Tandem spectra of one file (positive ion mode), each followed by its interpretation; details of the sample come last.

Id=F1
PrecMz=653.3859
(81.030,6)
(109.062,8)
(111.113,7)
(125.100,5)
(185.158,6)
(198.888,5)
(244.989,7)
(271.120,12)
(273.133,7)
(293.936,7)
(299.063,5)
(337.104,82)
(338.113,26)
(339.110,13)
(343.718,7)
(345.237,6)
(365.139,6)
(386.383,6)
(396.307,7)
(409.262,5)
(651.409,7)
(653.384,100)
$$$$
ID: No formula scored well. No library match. Retention 9.2 min.

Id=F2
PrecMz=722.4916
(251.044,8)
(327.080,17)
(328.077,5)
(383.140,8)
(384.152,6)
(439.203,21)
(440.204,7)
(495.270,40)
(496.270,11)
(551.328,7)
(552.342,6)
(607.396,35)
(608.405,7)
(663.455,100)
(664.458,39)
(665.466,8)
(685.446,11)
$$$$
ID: Tentative composition C44H69NO5P+. Retention 9.2 min.
Peaks:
  665.466 C42H66O4P+ (loss of C2H3NO)
  663.455 C42H64O4P+ (loss of C2H5NO)
  551.328 C34H48O4P+
  495.270 C30H40O4P+
  439.203 C26H32O4P+
  383.140 C22H24O4P+

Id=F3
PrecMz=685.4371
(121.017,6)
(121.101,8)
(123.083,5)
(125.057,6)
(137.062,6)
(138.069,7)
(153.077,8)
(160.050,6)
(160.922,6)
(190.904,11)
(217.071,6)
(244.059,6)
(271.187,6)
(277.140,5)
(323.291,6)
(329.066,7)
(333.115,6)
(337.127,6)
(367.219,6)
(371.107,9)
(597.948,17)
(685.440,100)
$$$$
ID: Tentative composition C42H63NaO4P+. Another ion of the same compound would help confirm this. Retention 9.2 min.

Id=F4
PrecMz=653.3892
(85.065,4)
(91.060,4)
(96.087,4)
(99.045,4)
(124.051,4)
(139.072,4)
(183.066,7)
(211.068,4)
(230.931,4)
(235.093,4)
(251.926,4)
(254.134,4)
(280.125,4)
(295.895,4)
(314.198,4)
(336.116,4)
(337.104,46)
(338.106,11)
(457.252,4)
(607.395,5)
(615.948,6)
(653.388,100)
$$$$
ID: Tentative composition C35H57O11+. A better scan would help confirm this. Retention 9.3 min.

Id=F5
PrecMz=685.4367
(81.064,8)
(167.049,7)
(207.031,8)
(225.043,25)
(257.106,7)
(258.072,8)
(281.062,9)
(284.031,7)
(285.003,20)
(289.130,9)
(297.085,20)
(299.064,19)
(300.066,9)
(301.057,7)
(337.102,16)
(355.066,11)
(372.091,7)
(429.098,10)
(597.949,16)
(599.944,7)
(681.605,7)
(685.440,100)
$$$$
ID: The ion is C42H63NaO4P+. Another ion of the same compound would help confirm this. Retention 9.3 min.

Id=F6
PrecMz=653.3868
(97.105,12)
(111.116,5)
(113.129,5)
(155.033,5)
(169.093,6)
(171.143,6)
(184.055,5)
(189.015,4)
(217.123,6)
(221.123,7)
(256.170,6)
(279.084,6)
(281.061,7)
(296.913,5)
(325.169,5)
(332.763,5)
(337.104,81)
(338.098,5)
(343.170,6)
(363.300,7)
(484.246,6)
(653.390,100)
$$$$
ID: Tentative composition C35H57O11+. A better scan would help confirm this. Retention 9.3 min.

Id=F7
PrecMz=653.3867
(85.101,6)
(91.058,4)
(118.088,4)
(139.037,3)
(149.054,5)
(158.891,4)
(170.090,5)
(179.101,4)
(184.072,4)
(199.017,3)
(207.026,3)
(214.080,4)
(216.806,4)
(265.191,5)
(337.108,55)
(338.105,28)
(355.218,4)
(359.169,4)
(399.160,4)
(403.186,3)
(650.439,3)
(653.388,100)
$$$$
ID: Tentative composition C35H57O11+. A better scan would help confirm this. Retention 9.3 min.
Peaks:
  653.388 precursor
  359.169 C17H27O8+
  337.108 C20H17O5+
  85.101 C6H13+

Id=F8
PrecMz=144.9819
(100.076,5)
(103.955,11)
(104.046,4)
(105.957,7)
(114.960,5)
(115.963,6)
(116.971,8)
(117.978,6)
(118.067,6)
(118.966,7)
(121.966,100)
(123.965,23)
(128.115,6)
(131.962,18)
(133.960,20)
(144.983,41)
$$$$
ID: Likely inorganic or metal-containing ion. Retention 9.4 min.

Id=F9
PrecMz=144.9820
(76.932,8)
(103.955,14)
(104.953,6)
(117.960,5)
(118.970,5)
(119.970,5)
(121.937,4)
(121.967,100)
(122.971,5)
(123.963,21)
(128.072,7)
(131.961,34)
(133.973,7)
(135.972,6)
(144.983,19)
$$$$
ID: Likely inorganic or metal-containing ion. Retention 9.4 min.

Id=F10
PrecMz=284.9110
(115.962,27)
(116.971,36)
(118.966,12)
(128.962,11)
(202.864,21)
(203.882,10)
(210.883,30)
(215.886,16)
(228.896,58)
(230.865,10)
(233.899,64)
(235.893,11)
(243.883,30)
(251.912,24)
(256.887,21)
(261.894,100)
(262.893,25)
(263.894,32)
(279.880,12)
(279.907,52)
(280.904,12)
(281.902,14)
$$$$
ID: Likely inorganic or metal-containing ion. A better scan would help confirm this. Retention 9.4 min.

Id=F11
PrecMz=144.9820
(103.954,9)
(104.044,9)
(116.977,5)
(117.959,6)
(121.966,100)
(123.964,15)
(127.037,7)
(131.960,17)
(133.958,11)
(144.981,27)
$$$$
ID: Likely inorganic or metal-containing ion. Retention 9.4 min.

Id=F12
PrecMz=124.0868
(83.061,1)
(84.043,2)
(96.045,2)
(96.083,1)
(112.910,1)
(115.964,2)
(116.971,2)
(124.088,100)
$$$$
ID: Tentative composition C6H10N3+. Retention 9.4 min.

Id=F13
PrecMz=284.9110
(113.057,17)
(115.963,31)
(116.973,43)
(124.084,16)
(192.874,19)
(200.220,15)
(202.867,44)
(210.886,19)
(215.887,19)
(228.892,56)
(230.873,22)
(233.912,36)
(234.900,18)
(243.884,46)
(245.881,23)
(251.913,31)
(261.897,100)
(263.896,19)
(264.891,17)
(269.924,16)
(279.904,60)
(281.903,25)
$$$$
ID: Likely inorganic or metal-containing ion. A better scan would help confirm this. Retention 9.4 min.

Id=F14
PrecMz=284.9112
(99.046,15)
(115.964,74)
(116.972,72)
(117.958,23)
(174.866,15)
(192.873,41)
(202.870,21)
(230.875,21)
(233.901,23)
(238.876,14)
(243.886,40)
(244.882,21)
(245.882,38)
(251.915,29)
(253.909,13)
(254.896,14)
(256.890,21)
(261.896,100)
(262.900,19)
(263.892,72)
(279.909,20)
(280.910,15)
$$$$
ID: Likely inorganic or metal-containing ion. Retention 9.4 min.

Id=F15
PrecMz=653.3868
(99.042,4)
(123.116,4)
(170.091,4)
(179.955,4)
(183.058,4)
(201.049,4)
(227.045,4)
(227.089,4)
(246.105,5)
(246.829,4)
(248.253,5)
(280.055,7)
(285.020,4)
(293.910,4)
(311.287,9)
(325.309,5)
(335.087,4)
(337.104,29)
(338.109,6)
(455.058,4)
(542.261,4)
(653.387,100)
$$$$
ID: Tentative composition C35H57O11+. A better scan would help confirm this. Retention 9.5 min.

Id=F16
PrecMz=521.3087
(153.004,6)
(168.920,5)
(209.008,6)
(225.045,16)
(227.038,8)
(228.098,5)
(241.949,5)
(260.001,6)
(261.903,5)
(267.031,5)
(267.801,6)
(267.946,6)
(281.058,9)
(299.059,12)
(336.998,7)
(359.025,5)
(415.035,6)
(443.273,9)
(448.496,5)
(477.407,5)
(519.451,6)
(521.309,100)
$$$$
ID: Likely siloxane background ion. A better scan would help confirm this. Retention 9.5 min.

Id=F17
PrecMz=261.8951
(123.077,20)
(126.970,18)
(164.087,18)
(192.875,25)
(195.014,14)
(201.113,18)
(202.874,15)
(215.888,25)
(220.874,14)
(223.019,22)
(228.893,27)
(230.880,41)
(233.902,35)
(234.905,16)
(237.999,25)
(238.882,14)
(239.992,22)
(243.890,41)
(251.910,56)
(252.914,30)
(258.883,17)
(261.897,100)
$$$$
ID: Tentative composition C4H2BrNNaO6+. A better scan would help confirm this. Much of the strong signal is not assigned to this ion. Retention 9.5 min.

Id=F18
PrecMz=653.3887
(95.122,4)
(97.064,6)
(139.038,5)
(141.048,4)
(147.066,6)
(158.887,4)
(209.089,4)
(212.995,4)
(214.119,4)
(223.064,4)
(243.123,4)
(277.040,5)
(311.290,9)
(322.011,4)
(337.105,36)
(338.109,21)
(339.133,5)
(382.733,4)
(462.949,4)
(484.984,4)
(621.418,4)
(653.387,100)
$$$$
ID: No formula scored well. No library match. Retention 9.5 min.

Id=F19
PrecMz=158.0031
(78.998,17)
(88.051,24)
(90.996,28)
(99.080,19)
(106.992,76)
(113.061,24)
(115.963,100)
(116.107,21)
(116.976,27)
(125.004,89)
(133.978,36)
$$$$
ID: Likely calcium adduct ion: CaC6H7ONa+. Retention 9.6 min.

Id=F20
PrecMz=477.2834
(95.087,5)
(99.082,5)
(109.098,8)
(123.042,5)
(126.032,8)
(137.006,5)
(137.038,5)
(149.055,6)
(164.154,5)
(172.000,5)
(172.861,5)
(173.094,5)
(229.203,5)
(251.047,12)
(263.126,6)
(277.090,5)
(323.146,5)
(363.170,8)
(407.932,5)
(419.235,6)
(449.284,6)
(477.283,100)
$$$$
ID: Tentative composition C25H42NaO7+. Retention 9.6 min.

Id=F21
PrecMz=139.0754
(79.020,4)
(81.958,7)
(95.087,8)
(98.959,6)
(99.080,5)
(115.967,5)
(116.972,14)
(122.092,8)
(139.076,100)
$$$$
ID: Tentative composition C8H11O2+. A better scan would help confirm this. Retention 9.6 min.

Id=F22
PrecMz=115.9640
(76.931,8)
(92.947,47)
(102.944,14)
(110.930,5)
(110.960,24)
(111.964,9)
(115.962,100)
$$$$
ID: Likely inorganic or metal-containing ion. Retention 9.6 min.

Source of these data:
Mass spectrometer: maXis
Study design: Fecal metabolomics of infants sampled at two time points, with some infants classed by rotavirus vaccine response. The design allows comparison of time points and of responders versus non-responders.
Run details: run type: blank
Dataset: CMI - UVA Fecal Metabolomics 10.11.2018
